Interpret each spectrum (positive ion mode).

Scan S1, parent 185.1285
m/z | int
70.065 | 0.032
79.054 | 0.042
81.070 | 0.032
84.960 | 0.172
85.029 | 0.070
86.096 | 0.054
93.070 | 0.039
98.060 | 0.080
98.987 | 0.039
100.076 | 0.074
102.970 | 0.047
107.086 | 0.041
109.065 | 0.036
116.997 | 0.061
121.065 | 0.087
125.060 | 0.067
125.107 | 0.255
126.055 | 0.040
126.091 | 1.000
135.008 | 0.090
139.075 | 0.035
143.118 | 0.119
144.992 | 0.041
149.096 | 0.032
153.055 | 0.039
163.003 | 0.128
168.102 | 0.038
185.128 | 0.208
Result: Likely formula C9H16N2O2 ([M+H]+, ion C9H17N2O2+). RT = 102 s.
Assigned peaks: 79.054 = C6H7+; 85.029 = C4H5O2+; 86.096 = C5H12N+ (C4H5NO2 lost); 98.060 = C5H8NO+ (C4H9NO lost); 100.076 = C5H10NO+ (C4H7NO lost); 107.086 = C8H11+ (CH6N2O2 lost); 121.065 = C8H9O+ (CH8N2O lost); 125.060 = C7H9O2+ (C2H8N2 lost); 125.107 = C7H13N2+ (C2H4O2 lost); 126.055 = C6H8NO2+ (C3H9N lost); 126.091 = C7H12NO+ (C2H5NO lost); 143.118 = C7H15N2O+ (C2H2O lost); 185.128 = C9H17N2O2+ (precursor)
Structure candidates for C9H16N2O2 [M+H]+, most likely first: 0.46 N-[3-(2-oxopyrrolidin-1-yl)propyl]acetamide, CC(=O)NCCCN1CCCC1=O; 0.54 none of these

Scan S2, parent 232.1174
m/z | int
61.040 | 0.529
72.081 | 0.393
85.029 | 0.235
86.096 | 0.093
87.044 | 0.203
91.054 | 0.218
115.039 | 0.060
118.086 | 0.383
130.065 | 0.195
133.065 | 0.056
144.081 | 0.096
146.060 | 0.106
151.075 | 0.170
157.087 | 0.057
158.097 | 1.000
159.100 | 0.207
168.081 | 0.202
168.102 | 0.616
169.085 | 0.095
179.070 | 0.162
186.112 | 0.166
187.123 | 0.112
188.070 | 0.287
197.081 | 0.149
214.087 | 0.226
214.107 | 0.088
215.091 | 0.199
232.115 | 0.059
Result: Tentatively Suberyl glycine, O=C(O)CCCCCCC(=O)NCC(=O)O (C10H17NO5, [M+H]+). Class: Carboxylic acids and derivatives. RT = 102 s.
Assigned peaks: 72.081 = C4H10N+; 85.029 = C4H5O2+; 86.096 = C5H12N+; 87.044 = C4H7O2+; 91.054 = C7H7+; 115.039 = C5H7O3+; 118.086 = C5H12NO2+; 130.065 = C9H8N+; 133.065 = C9H9O+ (CH9NO4 lost); 146.060 = C9H8NO+ (CH10O4 lost); 151.075 = C9H11O2+ (CH7NO3 lost); 168.102 = C9H14NO2+ (CH2O2 + H2O lost); 179.070 = C10H11O3+ (2 H2O + NH3 lost); 186.112 = C9H16NO3+ (CH2O2 lost); 197.081 = C10H13O4+ (H2O + NH3 lost); 214.107 = C10H16NO4+ (H2O lost); 215.091 = C10H15O5+ (NH3 lost); 232.115 = C10H18NO5+ (precursor)
Structure candidates for C10H17NO5 [M+H]+, most likely first: 0.68 Suberyl glycine, O=C(O)CCCCCCC(=O)NCC(=O)O; 0.32 none of these

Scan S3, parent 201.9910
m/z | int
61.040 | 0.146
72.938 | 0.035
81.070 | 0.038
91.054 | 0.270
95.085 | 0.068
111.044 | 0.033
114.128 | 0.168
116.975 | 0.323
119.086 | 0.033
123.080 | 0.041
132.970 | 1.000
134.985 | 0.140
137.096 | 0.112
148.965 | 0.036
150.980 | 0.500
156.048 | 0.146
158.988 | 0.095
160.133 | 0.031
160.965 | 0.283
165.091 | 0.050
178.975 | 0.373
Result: Likely inorganic or metal-containing ion. RT = 102 s

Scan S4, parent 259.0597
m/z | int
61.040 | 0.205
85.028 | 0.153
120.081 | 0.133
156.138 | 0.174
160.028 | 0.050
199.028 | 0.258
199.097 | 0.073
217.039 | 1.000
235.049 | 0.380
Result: Small ions: 85.028 C4H5O2+. RT = 103 s

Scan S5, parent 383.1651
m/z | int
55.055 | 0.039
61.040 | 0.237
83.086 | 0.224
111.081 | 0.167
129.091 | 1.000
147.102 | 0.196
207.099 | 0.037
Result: Small ions: 147.102 C7H15O3+, 129.091 C7H13O2+, 111.081 C7H11O+, 83.086 C6H11+. RT = 103 s

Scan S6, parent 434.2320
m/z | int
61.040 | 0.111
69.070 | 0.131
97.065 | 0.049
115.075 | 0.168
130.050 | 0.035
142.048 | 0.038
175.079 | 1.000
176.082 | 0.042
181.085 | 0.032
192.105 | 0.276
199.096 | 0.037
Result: Formula candidates: C19H36N3O6S+ (score 0.19, explains 89%). Small ions: 115.075 C6H11O2+, 69.070 C5H9+. RT = 104 s

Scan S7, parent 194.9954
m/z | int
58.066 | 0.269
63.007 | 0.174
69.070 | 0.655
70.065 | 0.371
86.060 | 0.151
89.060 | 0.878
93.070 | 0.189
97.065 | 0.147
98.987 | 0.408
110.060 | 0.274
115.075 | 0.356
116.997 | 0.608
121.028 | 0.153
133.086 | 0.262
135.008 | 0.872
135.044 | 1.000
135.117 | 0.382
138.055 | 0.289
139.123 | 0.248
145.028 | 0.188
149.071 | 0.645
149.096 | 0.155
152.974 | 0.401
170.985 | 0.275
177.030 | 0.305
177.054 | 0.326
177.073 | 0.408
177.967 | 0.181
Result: Probably not a sample metabolite as such: calcium adduct ion, CaC2H8N4O2Cl+. RT = 104 s

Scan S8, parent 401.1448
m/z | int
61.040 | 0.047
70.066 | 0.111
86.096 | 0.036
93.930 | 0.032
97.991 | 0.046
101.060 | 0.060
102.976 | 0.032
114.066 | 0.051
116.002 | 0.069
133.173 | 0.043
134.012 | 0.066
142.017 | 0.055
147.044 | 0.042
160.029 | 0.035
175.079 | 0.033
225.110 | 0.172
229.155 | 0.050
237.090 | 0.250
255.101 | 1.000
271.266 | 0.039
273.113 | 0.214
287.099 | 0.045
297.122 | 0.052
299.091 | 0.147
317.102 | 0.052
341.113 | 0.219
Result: Small ions: 114.066 C4H8N3O+, 101.060 C5H9O2+, 70.066 C4H8N+. RT = 104 s

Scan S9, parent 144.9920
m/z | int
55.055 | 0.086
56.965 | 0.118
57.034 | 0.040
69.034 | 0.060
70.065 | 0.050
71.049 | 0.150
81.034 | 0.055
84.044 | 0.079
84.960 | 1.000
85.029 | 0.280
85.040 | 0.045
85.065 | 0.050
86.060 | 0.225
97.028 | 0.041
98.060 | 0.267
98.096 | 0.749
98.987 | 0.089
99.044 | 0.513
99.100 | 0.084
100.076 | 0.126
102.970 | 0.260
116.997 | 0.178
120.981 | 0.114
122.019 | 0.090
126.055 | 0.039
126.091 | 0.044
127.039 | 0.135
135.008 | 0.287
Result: Mass differences fit CO to 116.997. RT = 105 s

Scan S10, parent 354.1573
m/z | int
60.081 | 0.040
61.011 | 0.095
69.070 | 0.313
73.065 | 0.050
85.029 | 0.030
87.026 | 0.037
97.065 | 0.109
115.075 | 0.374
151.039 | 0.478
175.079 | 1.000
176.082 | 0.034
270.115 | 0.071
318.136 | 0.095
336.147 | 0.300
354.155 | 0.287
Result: Likely formula C14H27NO7S ([M+H]+, ion C14H28NO7S+). RT = 105 s.
Assigned peaks: 61.011 = C2H5S+; 69.070 = C5H9+; 73.065 = C4H9O+; 97.065 = C6H9O+; 115.075 = C6H11O2+; 151.039 = C8H7O3+; 175.079 = C8H15O2S+; 270.115 = C13H20NO3S+ (CH8O4 lost); 318.136 = C14H24NO5S+ (2 H2O lost); 336.147 = C14H26NO6S+ (H2O lost); 354.155 = C14H28NO7S+ (precursor)

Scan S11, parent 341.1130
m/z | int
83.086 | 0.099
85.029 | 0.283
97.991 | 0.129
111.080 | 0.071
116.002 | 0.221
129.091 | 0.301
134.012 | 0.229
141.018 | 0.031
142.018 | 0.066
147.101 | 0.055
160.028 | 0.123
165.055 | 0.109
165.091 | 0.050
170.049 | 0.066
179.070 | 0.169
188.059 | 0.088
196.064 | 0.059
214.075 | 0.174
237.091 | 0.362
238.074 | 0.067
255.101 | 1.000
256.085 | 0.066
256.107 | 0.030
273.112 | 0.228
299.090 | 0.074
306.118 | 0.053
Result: Likely metal adduct ion. RT = 105 s

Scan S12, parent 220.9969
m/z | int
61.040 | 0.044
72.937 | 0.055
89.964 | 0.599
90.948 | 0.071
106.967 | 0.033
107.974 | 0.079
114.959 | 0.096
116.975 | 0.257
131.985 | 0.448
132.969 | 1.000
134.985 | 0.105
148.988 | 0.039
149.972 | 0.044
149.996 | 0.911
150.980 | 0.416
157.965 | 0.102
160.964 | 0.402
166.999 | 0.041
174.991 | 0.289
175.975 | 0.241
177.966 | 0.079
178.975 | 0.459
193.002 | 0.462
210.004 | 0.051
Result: Likely inorganic or metal-containing ion. RT = 106 s

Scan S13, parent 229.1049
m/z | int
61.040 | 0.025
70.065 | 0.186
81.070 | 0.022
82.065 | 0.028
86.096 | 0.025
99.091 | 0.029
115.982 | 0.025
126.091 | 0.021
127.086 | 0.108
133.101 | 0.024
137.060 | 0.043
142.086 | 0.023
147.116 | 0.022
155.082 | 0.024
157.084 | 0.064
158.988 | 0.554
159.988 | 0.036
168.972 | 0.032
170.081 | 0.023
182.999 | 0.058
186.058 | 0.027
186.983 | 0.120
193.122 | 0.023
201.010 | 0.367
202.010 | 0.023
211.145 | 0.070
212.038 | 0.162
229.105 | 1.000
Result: Small ions: 127.086 C6H11N2O+, 99.091 C5H11N2+, 82.065 C5H8N+, 70.065 C4H8N+. RT = 106 s

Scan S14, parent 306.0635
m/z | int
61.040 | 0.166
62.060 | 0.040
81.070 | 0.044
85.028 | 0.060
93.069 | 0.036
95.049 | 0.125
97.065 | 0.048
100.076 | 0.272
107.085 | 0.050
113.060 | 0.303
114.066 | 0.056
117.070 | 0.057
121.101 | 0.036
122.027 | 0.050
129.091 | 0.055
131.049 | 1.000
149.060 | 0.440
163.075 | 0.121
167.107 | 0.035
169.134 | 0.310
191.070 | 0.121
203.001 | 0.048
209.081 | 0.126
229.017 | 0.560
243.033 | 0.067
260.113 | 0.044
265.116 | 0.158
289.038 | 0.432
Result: Formula candidates: C14H13ClN3O3+ (score 0.55, explains 82%); C11H16NO7S+ (score 0.43, explains 77%). Top candidate: [M+H]+ of C14H12ClN3O3. Assuming C14H13ClN3O3+: assigned ions: 289.038 C14H10ClN2O3+, 243.033 C13H8ClN2O+, 229.017 C12H6ClN2O+, 191.070 C11H11O3+, 163.075 C10H11O2+, 149.060 C9H9O2+, 131.049 C9H7O+, 117.070 C9H9+, 114.066 C4H8N3O+, 113.060 C6H9O2+, 107.085 C8H11+, 97.065 C6H9O+, 95.049 C6H7O+, 85.028 C4H5O2+, 81.070 C6H9+. Mass differences fit NH3 to 289.038. RT = 108 s

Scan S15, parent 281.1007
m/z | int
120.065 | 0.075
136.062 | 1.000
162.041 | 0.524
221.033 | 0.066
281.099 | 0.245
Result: Small ions: 162.041 C6H4N5O+, 136.062 C5H6N5+, 120.065 C4H10NO3+. RT = 108 s

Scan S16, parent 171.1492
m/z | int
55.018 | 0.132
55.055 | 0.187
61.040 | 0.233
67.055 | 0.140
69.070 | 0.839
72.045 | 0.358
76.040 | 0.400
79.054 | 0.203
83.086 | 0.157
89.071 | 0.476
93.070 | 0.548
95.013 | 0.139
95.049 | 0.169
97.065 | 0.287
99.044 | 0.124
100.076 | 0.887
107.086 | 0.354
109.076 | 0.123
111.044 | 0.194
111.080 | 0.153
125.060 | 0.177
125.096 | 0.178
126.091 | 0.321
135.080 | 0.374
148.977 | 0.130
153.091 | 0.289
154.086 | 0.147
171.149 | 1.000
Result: Likely formula C9H18N2O ([M+H]+, ion C9H19N2O+). RT = 108 s.
Assigned peaks: 55.018 = C3H3O+; 55.055 = C4H7+; 67.055 = C5H7+; 69.070 = C5H9+; 72.045 = C3H6NO+ (C6H13N lost); 79.054 = C6H7+ (C3H12N2O lost); 83.086 = C6H11+ (C3H8N2O lost); 89.071 = C3H9N2O+ (C6H10 lost); 93.070 = C7H9+ (C2H10N2O lost); 97.065 = C6H9O+ (C3H10N2 lost); 100.076 = C5H10NO+ (C4H9N lost); 107.086 = C8H11+ (CH8N2O lost); 109.076 = C6H9N2+ (C3H10O lost); 111.080 = C7H11O+ (C2H8N2 lost); 125.096 = C8H13O+ (CH6N2 lost); 126.091 = C7H12NO+ (C2H7N lost); 171.149 = C9H19N2O+ (precursor)

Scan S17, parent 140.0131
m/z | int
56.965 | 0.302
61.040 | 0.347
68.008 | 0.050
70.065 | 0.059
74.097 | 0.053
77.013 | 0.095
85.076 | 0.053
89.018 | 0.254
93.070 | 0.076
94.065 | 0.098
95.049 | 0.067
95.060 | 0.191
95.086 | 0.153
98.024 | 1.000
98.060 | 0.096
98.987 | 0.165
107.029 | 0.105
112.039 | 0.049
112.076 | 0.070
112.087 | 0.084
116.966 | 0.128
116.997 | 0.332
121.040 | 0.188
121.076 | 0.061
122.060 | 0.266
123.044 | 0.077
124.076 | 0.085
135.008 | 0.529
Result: Unassigned. RT = 108 s

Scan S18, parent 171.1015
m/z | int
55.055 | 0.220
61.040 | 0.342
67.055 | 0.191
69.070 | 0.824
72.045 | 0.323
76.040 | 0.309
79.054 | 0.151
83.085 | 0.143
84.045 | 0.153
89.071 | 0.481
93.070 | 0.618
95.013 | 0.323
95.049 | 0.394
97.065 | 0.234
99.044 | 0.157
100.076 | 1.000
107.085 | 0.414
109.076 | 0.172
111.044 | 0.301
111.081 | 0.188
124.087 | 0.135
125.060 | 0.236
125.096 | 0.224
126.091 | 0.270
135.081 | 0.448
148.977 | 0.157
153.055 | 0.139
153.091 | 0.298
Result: Likely formula C9H14O3 ([M+H]+, ion C9H15O3+). RT = 108 s.
Assigned peaks: 55.055 = C4H7+; 67.055 = C5H7+; 69.070 = C5H9+; 79.054 = C6H7+ (C3H8O3 lost); 83.085 = C6H11+ (C3H4O3 lost); 93.070 = C7H9+ (C2H6O3 lost); 95.049 = C6H7O+ (C3H8O2 lost); 97.065 = C6H9O+ (C3H6O2 lost); 99.044 = C5H7O2+ (C4H8O lost); 107.085 = C8H11+ (CH2O2 + H2O lost); 111.044 = C6H7O2+ (C3H8O lost); 111.081 = C7H11O+ (C2H4O2 lost); 125.060 = C7H9O2+ (C2H6O lost); 125.096 = C8H13O+ (CH2O2 lost); 135.081 = C9H11O+ (2 H2O lost); 153.091 = C9H13O2+ (H2O lost)

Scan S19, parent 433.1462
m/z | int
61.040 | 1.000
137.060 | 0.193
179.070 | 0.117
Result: Unassigned. RT = 110 s

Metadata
Sample origin: Homo sapiens
MS platform: Q Exactive
Material: urine
Method: C18 RP-UHPLC, positive mode, Q Exactive
Project: IIN - Seed Urine Data
Tags: Urine, Diabetes, Human
Accession: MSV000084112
